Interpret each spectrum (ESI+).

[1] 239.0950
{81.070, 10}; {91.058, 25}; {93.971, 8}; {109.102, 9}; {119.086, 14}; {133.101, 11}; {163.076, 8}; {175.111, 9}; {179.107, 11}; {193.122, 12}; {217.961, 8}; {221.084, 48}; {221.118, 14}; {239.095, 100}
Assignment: Losses from the precursor: H2O to 221.084. Small ions: 133.101 C10H13+, 119.086 C9H11+, 109.102 C8H13+, 81.070 C6H9+. Formula: undetermined. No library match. Eluted at 0.5 min.

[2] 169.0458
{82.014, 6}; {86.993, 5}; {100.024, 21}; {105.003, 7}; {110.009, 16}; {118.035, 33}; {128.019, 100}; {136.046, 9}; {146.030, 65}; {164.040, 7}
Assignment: Likely magnesium adduct ion: MgC5H9N2O3+. Confidence 0.93. Eluted at 0.6 min.

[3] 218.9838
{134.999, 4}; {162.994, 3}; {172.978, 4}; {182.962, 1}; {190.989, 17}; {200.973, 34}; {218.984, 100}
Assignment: Likely inorganic or metal-containing ion. A better scan would help confirm this. Confidence 0.78. Eluted at 0.6 min.

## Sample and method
Source given for the study: Ocean Environmental Samples
Instrument: Q Exactive
Method: Q Exactive LC-MS
Title: 220420 PlumesBlooms EnvMetabOrbi
Accession: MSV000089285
